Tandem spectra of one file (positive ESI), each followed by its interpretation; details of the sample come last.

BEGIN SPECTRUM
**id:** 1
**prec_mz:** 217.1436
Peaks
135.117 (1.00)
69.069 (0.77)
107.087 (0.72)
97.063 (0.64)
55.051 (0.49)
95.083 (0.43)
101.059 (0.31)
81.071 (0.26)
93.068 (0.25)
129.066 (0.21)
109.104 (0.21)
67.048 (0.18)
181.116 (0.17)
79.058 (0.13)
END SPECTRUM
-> Ion formula C11H21O4+; adduct and structure open. This scan alone may not settle the call. Much of the strong signal is not assigned to this ion. Observed at 1121 s.

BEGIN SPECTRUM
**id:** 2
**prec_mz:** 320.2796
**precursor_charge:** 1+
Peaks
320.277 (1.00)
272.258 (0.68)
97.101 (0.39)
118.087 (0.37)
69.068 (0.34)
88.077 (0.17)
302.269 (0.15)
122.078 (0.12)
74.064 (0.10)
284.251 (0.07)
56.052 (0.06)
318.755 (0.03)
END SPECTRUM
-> Neutral losses: H2O to 302.269. C17H38NO4+; most likely C17H37NO4 as [M+H]+. No structure assigned. (p = 0.70). Observed at 1125 s.
Possible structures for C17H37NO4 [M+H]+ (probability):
- [O-][N+](CCO)(CCO)CCCCCCCCCCCCCO (in silico) 4%
- CCCCCCCCCCCC(O)C[N+]([O-])(CCO)CCO (in silico) 3%
- CCCCCCCCCCC(O)CC[N+]([O-])(CCO)CCO (in silico) 3%
- not listed 90%

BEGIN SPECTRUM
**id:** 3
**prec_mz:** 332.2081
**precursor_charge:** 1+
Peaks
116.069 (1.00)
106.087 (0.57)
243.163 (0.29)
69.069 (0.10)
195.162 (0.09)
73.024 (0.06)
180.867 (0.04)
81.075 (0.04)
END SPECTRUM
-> Low-mass fragments fit 106.087 C4H12NO2+, 69.069 C5H9+. Formula: undetermined. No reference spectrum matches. Observed at 1130 s.

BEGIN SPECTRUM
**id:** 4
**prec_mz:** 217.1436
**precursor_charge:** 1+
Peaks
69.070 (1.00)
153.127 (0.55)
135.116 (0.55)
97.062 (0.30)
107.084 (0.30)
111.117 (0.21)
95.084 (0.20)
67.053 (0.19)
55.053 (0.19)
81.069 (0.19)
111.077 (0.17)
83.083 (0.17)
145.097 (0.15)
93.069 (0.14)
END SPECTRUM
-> Neutral losses: CH2O2 + H2O to 153.127. [M+H]+ of C11H20O4, probably Undecanedioic acid, O=C(O)CCCCCCCCCC(=O)O. (p = 0.84). Observed at 1134 s.
Possible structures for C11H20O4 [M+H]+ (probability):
- Undecanedioic acid, O=C(O)CCCCCCCCCC(=O)O 84%
- not listed 16%

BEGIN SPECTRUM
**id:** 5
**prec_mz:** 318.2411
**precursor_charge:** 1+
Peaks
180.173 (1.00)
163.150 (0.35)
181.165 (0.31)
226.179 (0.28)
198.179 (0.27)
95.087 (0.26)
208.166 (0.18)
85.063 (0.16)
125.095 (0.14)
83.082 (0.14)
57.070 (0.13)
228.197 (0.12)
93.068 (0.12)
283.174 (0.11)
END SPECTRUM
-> Low-mass fragments fit 57.070 C4H9+. Formula: undetermined. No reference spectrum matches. Observed at 1134 s.

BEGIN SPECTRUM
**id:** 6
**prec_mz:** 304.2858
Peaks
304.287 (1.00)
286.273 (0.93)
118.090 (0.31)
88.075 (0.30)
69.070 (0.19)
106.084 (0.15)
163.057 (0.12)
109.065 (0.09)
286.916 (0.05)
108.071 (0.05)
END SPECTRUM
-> Neutral losses: H2O to 286.273. Low-mass fragments fit 88.075 C4H10NO+, 69.070 C5H9+. Formula: undetermined. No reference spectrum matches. Observed at 1142 s.

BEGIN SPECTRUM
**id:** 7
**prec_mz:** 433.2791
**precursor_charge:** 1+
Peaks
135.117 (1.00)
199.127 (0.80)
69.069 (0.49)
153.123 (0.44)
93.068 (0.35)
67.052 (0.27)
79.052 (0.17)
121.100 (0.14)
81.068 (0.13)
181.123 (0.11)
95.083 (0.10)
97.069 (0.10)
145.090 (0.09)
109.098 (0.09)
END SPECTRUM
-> Tentative composition C22H41O8+. Much of the strong signal is not assigned to this ion. Observed at 1143 s.

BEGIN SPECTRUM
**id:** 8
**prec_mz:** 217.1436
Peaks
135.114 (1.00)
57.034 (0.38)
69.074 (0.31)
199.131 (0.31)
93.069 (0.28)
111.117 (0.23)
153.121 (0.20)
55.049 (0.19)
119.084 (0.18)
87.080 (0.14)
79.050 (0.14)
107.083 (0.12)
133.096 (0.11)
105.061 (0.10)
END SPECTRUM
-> Neutral losses: H2O to 199.131. C11H21O4+; most likely C11H20O4 as [M+H]+. No structure assigned. Much of the strong signal is not assigned to this ion. Observed at 1147 s.

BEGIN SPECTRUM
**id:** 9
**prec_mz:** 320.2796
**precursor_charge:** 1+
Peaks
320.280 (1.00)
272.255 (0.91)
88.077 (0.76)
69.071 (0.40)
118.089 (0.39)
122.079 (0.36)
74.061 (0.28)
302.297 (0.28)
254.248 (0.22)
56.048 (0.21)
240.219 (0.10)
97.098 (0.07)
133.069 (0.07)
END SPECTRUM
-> Tentative composition C17H38NO4+. The call may need more than this one scan. Much of the strong signal is not assigned to this ion. Observed at 1151 s.

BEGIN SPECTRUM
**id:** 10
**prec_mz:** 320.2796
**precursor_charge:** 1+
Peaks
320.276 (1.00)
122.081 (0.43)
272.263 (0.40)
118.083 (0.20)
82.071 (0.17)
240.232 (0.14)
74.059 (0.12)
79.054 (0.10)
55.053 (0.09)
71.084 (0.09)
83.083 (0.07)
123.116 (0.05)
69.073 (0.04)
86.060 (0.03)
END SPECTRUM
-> Low-mass fragments fit 122.081 C4H12NO3+, 86.060 C4H8NO+, 79.054 C6H7+, 74.059 C3H8NO+. Formula: undetermined. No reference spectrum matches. Observed at 1153 s.

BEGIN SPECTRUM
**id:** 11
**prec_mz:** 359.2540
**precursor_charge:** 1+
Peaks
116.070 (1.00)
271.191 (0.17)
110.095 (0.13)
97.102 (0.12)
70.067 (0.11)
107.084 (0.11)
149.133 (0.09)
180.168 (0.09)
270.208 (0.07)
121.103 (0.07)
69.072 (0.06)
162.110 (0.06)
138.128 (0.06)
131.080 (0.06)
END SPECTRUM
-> Tentative composition C18H35N2O5+. This scan alone may not settle the call. (p = 0.78). Observed at 1173 s.

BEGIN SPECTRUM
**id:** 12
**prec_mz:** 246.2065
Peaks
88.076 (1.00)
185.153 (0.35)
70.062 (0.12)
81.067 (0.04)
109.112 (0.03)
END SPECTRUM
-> [M+H]+ of C13H27NO3; best candidate, uncertain: N,N-bis(2-hydroxyethyl)nonanamide, CCCCCCCCC(=O)N(CCO)CCO. (p = 0.56). Observed at 1176 s.
Possible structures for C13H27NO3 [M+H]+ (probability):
- N,N-bis(2-hydroxyethyl)nonanamide, CCCCCCCCC(=O)N(CCO)CCO 56%
- not listed 44%

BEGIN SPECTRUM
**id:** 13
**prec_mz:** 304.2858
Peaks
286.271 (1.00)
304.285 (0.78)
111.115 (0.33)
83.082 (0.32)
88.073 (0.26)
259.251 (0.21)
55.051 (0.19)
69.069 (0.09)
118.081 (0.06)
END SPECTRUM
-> C17H38NO3+; most likely C17H37NO3 as [M+H]+. No structure assigned. Likely class: Organonitrogen compounds. (p = 0.82). Observed at 1180 s.
Possible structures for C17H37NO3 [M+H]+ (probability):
- CCCCCCCCCCCC(O)CN(CCO)CCO (in silico) 10%
- not listed 90%

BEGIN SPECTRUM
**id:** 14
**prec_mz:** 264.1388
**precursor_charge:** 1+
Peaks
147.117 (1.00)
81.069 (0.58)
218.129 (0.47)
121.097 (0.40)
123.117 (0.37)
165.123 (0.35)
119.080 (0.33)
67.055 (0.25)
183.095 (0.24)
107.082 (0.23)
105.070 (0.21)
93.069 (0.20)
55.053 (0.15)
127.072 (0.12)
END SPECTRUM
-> Tentative composition C12H23ClNO3+. This scan alone may not settle the call. (p = 0.69). Observed at 1183 s.

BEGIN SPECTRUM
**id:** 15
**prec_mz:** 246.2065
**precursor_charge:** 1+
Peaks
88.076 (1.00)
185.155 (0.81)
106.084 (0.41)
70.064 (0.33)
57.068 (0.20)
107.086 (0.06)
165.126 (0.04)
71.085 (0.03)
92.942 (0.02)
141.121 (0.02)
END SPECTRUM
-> Ion formula C13H28NO3+; adduct and structure open. This scan alone may not settle the call. Observed at 1187 s.

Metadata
Acquired on: 6530A Q-TOF LC/MS
Run type: pooled QC
Title: Vibrio cholerae in planktonic and biofilm growth modes exposed to Ag nanoparticles
Keywords: vibrio cholerae, silver nanoparticles, planktonic, biofilm
Accession: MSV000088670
